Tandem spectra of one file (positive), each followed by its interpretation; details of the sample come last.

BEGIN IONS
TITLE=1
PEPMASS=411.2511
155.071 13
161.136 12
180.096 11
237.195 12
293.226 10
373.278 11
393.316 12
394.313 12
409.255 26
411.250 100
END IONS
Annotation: Ion formula probably C24H36NaO4+. This scan alone may not settle the call. It comes off at 8.1 min.

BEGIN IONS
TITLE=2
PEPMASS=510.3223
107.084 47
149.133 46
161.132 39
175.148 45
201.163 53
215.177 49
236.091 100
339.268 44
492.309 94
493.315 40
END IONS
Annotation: Peaks explained: 492.309 C31H42NO4+, 236.091 C12H14NO4+. Ion formula probably C31H44NO5+. It comes off at 8.2 min.

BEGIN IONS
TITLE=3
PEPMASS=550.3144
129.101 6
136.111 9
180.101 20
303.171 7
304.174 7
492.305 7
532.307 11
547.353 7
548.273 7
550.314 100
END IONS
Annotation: Ion C31H45NNaO6+, likely [M+Na]+ of C31H45NO6; structure open. This ion alone may not settle the call. It comes off at 8.2 min.

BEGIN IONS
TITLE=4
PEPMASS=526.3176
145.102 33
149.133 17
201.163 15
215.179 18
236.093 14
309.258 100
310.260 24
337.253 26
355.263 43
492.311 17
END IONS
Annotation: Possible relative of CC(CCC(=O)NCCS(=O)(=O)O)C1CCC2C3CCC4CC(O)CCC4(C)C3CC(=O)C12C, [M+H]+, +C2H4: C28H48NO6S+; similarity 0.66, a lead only. Tentative formulas, best first: C31H44NO6+ 0.37. Fragments with one fitting formula: 149.133 C11H17+. It comes off at 8.2 min.

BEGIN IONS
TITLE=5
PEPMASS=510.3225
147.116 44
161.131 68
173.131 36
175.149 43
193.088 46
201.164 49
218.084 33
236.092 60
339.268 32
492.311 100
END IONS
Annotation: Fragments: 492.311 C28H46NO4S+, 201.164 C15H21+, 193.088 C8H17O3S+, 175.149 C13H19+, 161.131 C12H17+, 147.116 C11H15+. Ion formula probably C28H48NO5S+. It comes off at 8.3 min.

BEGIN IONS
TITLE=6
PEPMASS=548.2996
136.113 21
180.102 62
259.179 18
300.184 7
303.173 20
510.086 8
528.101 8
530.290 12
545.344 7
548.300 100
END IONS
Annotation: Tentative formulas, best first: C33H42NO6+ 0.77; C28H42N3O8+ 0.08. Assuming C33H42NO6+: fragment formulas: 530.290 C33H40NO5+, 303.173 C22H23O+, 180.102 C10H14NO2+, 136.113 C9H14N+. Losses from the precursor: H2O to 530.290. It comes off at 8.3 min.

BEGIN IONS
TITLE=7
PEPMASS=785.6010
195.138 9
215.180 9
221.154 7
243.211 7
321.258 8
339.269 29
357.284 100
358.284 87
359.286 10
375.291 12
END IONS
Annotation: Fragments: 375.291 C24H39O3+, 339.269 C24H35O+, 321.258 C24H33+, 221.154 C14H21O2+, 215.180 C16H23+, 195.138 C12H19O2+. Composition C48H81O8+; not identified further. It comes off at 8.3 min.
Structure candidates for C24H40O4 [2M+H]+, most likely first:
  ChenoDeoxyCholic acid, CC(CCC(=O)O)C1CCC2C3C(O)CC4CC(O)CCC4(C)C3CCC12C (0.30)
  Hyodeoxycholic acid, CC(CCC(=O)O)C1CCC2C3CC(O)C4CC(O)CCC4(C)C3CCC12C (0.06)
  none of these (0.64)

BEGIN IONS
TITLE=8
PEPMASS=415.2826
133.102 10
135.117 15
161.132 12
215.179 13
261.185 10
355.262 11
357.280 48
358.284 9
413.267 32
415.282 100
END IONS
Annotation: Composition C24H40NaO4+; not identified further. Class: Steroids and steroid derivatives. This scan alone may not settle the call. It comes off at 8.4 min.

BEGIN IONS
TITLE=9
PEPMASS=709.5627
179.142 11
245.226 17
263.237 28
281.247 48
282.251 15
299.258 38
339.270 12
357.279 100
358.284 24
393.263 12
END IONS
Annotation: Peaks explained: 357.279 C24H37O2+, 281.247 C18H33O2+. Ion formula probably C42H77O8+. It comes off at 8.5 min.

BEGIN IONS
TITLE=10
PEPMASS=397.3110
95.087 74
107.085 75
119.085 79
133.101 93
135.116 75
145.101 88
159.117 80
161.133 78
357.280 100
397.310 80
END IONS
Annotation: Main product ions: 357.280 C24H37O2+, 145.101 C11H13+, 133.101 C10H13+. Ion C27H41O2+, likely [M+H-2H2O]+ of C27H44O4; structure open. Class: Steroids and steroid derivatives. It comes off at 8.5 min.
Structure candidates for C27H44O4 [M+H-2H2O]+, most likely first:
  C=CCOC(=O)CCC(C)C1CCC2C3CCC4CC(O)CCC4(C)C3CC(O)C12C (0.45)
  C=CCC1C(O)C2C3CCC(C(C)CCC(=O)O)C3(C)CCC2C2(C)CCC(O)CC12 (0.04)
  C=CCOC(=O)CCC(C)C1CCC2C3C(O)CC4CC(O)CCC4(C)C3CCC12C (in silico) (0.03)
  none of these (0.48)

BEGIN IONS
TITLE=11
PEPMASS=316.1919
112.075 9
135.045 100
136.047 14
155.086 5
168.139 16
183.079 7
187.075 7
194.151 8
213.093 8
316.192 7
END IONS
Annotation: Ion C19H26NO3+, likely [M+H]+ of C19H25NO3; structure open. This scan alone may not settle the call. It comes off at 8.6 min.
Structure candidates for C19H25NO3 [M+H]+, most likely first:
  piperettine, O=C(CCCCC=Cc1ccc2c(c1)OCO2)N1CCCCC1 (0.18)
  none of these (0.82)

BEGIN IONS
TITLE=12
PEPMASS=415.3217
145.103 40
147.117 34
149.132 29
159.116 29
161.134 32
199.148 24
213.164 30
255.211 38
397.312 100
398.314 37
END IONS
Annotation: Main product ions: 397.312 C27H41O2+, 255.211 C19H27+, 147.117 C11H15+. [M+H-2H2O]+ of C27H46O5; probably trihydroxycholestanoic acid, CC(CCCC(C)C1CCC2C3C(O)CC4CC(O)CCC4(C)C3CC(O)C12C)C(=O)O or a near isomer. Class: Steroids and steroid derivatives. It comes off at 8.7 min.
Structure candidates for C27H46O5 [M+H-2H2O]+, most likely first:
  trihydroxycholestanoic acid, CC(CCCC(C)C1CCC2C3C(O)CC4CC(O)CCC4(C)C3CC(O)C12C)C(=O)O (0.20)
  CC(CCCC(C)C1CC(O)C2C3C(O)CC4CC(O)CCC4(C)C3CCC12C)C(=O)O (0.06)
  CCC1C(O)C2C(CC(O)C3(C)C(C(C)CC(C)C(=O)O)CCC23)C2(C)CCC(O)CC12 (0.04)
  none of these (0.70)

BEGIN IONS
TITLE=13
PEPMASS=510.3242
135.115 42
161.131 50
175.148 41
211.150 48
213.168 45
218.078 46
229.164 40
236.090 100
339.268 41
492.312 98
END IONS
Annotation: Fragment formulas: 492.312 C31H42NO4+, 236.090 C12H14NO4+, 211.150 C16H19+, 161.131 C12H17+. Ion formula probably C31H44NO5+. It comes off at 8.7 min.
Structure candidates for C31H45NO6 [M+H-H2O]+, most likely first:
  CC(CCC(=O)Nc1ccc(O)c(C(=O)O)c1)C1CCC2C3CCC4CC(O)CCC4(C)C3CC(O)C12C (in silico) (0.19)
  none of these (0.81)

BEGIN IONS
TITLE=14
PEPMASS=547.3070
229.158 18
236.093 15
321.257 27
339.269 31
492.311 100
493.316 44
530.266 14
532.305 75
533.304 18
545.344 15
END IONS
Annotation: Unassigned. It comes off at 8.7 min.

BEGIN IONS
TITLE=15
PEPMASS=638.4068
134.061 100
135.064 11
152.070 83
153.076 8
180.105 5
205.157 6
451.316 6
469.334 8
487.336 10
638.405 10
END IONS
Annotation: Peaks explained: 152.070 C8H10NO2+, 134.061 C8H8NO+. [M+H]+ of C38H55NO7; a weak lead is CNc1ccccc1C(=O)OC1CC2(C)C(O)CC3(C)C(C(=O)CC4C5(C)CCC(O)C(C)(CO)C5CCC43C)C2CC1(C)C=O or something close to it. It comes off at 8.8 min.
Structure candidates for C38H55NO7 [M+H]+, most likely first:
  CNc1ccccc1C(=O)OC1CC2(C)C(O)CC3(C)C(C(=O)CC4C5(C)CCC(O)C(C)(CO)C5CCC43C)C2CC1(C)C=O (0.43)
  CNc1ccccc1C(=O)OC1CC2(C)C(O)CC3(C)C4(C)CCC5C(C)(CO)C(O)CCC5(C)C4CC4OC43C2CC1(C)C=O (0.18)
  none of these (0.39)

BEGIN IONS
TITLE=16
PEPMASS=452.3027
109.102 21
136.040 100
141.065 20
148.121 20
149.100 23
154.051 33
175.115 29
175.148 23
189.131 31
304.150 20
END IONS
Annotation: Assigned ions: 175.148 C13H19+, 154.051 C7H8NO3+, 109.102 C8H13+. Ion formula probably C25H42NO6+. It comes off at 9.0 min.

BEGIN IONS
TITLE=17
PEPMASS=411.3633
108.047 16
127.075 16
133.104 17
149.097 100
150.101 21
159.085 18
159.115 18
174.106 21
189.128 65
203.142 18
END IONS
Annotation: Ion formula probably C29H47O+. This scan alone may not settle the call. Some main peaks are unassigned, so the spectrum may be mixed. It comes off at 9.0 min.

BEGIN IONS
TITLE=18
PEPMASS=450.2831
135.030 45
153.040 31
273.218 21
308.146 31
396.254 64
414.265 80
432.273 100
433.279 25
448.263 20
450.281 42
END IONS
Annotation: Fragments: 432.273 C25H38NO5+, 414.265 C25H36NO4+. Ion formula probably C25H40NO6+. It comes off at 9.6 min.

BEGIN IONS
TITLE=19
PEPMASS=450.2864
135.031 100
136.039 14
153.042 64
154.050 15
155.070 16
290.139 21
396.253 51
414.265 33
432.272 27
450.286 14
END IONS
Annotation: Ion formula probably C25H40NO6+. It comes off at 9.7 min.

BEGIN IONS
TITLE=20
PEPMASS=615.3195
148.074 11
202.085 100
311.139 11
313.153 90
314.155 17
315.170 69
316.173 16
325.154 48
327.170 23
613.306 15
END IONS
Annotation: Tentatively Urobilinogen, CCC1=C(C)C(Cc2[nH]c(Cc3[nH]c(CC4NC(=O)C(C)=C4CC)c(C)c3CCC(=O)O)c(CCC(=O)O)c2C)NC1=O (C33H44N4O6, [M+Na]+). Class: Tetrapyrroles and derivatives. It comes off at 9.7 min.
Structure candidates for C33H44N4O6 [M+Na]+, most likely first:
  Urobilinogen, CCC1=C(C)C(Cc2[nH]c(Cc3[nH]c(CC4NC(=O)C(C)=C4CC)c(C)c3CCC(=O)O)c(CCC(=O)O)c2C)NC1=O (0.54)
  CCC1=C(C)C(Cc2[nH]c(Cc3[nH]c(CC4NC(=O)C(CC)=C4C)c(C)c3CCC(=O)O)c(CCC(=O)O)c2C)NC1=O (0.16)
  none of these (0.30)

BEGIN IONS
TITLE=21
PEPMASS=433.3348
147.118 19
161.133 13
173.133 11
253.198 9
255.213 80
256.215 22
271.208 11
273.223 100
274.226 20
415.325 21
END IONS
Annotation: Main product ions: 273.223 C19H29O+, 255.213 C19H27+, 161.133 C12H17+, 147.118 C11H15+. [M+H]+ of C27H44O4; a weak lead is Barbourgenin, CC1C2C(CC3C4CCC5CC(O)CCC5(C)C4CCC32C)OC12CCC(CO)CO2 or something close to it. It comes off at 9.8 min.

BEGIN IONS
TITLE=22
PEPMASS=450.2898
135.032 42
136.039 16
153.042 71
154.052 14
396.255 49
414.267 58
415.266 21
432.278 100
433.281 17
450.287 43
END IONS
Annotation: Ion formula probably C25H40NO6+. This scan alone may not settle the call. It comes off at 9.8 min.

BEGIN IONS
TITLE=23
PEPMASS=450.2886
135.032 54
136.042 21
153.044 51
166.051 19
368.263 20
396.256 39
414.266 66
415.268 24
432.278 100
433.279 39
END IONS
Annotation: Ion formula probably C25H40NO6+. This scan alone may not settle the call. It comes off at 9.8 min.

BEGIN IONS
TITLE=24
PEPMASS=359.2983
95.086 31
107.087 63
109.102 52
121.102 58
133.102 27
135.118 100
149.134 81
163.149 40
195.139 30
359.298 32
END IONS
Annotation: Fragments: 149.134 C11H17+, 135.118 C10H15+. Tentatively Lithocholic acid, CC(CCC(=O)O)C1CCC2C3CCC4CC(O)CCC4(C)C3CCC12C (C24H40O3, [M+H-H2O]+). Class: Steroids and steroid derivatives. It comes off at 9.9 min.
Structure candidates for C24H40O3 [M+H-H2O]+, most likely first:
  Lithocholic acid, CC(CCC(=O)O)C1CCC2C3CCC4CC(O)CCC4(C)C3CCC12C (0.59)
  CC(CCC(=O)O)C1CCC2C3CCC4CCCC(O)C4(C)C3CCC12C (0.04)
  7alpha-Hydroxy-5beta-cholan-24-oic Acid, CC(CCC(=O)O)C1CCC2C3C(O)CC4CCCCC4(C)C3CCC12C (0.03)
  none of these (0.34)

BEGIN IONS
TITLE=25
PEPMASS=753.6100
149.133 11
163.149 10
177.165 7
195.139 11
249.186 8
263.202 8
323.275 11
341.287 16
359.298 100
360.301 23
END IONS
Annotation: Peaks explained: 341.287 C24H37O+, 149.133 C11H17+. Composition C48H81O6+; not identified further. It comes off at 9.9 min.

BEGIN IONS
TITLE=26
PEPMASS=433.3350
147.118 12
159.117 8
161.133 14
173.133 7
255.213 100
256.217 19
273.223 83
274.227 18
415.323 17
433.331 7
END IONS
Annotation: Fragment formulas: 415.323 C27H43O3+, 273.223 C19H29O+, 255.213 C19H27+, 161.133 C12H17+, 159.117 C12H15+, 147.118 C11H15+. [M+H]+ of C27H44O4; a weak lead is Barbourgenin, CC1C2C(CC3C4CCC5CC(O)CCC5(C)C4CCC32C)OC12CCC(CO)CO2 or something close to it. It comes off at 9.9 min.

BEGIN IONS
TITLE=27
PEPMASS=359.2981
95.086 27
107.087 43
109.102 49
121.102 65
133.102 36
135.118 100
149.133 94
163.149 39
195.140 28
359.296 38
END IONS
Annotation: Tentatively Lithocholic acid, CC(CCC(=O)O)C1CCC2C3CCC4CC(O)CCC4(C)C3CCC12C (C24H40O3, [M+H-H2O]+). It comes off at 9.9 min.
Structure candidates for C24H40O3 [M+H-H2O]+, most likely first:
  Lithocholic acid, CC(CCC(=O)O)C1CCC2C3CCC4CC(O)CCC4(C)C3CCC12C (0.59)
  CC(CCC(=O)O)C1CCC2C3CCC4CCCC(O)C4(C)C3CCC12C (0.04)
  7alpha-Hydroxy-5beta-cholan-24-oic Acid, CC(CCC(=O)O)C1CCC2C3C(O)CC4CCCCC4(C)C3CCC12C (0.03)
  none of these (0.34)

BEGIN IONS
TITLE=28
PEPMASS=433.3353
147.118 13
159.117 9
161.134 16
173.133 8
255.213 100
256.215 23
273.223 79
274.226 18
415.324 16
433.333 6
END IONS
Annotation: Peaks explained: 415.324 C27H43O3+, 273.223 C19H29O+, 255.213 C19H27+, 161.134 C12H17+. [M+H]+ of C27H44O4; a weak lead is Barbourgenin, CC1C2C(CC3C4CCC5CC(O)CCC5(C)C4CCC32C)OC12CCC(CO)CO2 or something close to it. It comes off at 9.9 min.

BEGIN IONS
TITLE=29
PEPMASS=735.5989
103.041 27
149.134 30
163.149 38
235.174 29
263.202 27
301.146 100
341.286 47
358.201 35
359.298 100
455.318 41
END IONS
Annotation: Ion formula probably C48H79O5+. This scan alone may not settle the call. Some main peaks are unassigned, so the spectrum may be mixed. It comes off at 10.0 min.

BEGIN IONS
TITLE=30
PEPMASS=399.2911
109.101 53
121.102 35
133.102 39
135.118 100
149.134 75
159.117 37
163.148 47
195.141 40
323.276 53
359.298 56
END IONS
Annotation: [M+Na]+ of C24H40O3; probably Lithocholic acid, CC(CCC(=O)O)C1CCC2C3CCC4CC(O)CCC4(C)C3CCC12C or a near isomer. Class: Steroids and steroid derivatives. This scan alone may not settle the call. It comes off at 10.0 min.
Structure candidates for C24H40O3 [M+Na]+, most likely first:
  Lithocholic acid, CC(CCC(=O)O)C1CCC2C3CCC4CC(O)CCC4(C)C3CCC12C (0.46)
  CC(CCC(=O)O)C1CCC2C3CCC4CCCCC4(C)C3C(O)CC12C (0.09)
  7alpha-Hydroxy-5beta-cholan-24-oic Acid, CC(CCC(=O)O)C1CCC2C3C(O)CC4CCCCC4(C)C3CCC12C (0.08)
  CC(CCC(=O)O)C1CCC2C3CC(O)C4CCCCC4(C)C3CCC12C (0.04)
  CC(CCC(=O)O)C1CCC2C3CCC4CC(O)CCC4C3CCCC12C (0.03)
  none of these (0.30)

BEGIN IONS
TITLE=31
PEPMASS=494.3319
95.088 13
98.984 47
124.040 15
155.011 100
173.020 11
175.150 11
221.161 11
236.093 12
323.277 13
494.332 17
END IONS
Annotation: Ion formula probably C28H48NO4S+. This scan alone may not settle the call. It comes off at 10.1 min.

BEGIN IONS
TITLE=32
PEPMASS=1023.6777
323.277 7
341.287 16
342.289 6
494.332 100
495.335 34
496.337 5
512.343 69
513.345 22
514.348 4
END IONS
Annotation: Peaks explained: 512.343 C24H50NO10+, 494.332 C24H48NO9+. Ion formula probably C62H91N2O10+. Class: Steroids and steroid derivatives. It comes off at 10.1 min.

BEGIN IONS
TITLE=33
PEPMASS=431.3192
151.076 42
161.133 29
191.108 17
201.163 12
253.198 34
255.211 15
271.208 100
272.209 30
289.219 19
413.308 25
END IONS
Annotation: Peaks explained: 413.308 C27H41O3+, 289.219 C19H29O2+, 271.208 C19H27O+, 191.108 C12H15O2+, 161.133 C12H17+, 151.076 C9H11O2+. Ion C27H43O4+, likely [M+H]+ of C27H42O4; structure open. It comes off at 10.2 min.
Structure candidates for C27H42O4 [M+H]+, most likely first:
  1beta-Hydroxycrabbogenin, C=C1CCC2(OC1)OC1CC3C4CCC5CC(O)CC(O)C5(C)C4CCC3(C)C1C2C (0.12)
  CC1C2C(CC3C4CCC5CC(O)CCC5(C)C4C=CC32C)OC12CCC(C)(O)CO2 (0.05)
  Nuatigenin, CC1C2C(CC3C4CC=C5CC(O)CCC5(C)C4CCC32C)OC12CCC(C)(CO)O2 (0.04)
  none of these (0.79)

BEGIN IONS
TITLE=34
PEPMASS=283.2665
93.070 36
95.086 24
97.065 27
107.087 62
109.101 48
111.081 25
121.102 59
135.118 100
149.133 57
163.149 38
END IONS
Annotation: Fragments with one fitting formula: 109.101 C8H13+, 95.086 C7H11+. It comes off at 10.3 min.

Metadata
The study covers: Homo sapiens, Rattus norvegicus
Mass spectrometer: maXis
Preparation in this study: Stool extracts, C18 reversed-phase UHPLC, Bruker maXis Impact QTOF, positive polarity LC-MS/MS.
Material: stool
Method: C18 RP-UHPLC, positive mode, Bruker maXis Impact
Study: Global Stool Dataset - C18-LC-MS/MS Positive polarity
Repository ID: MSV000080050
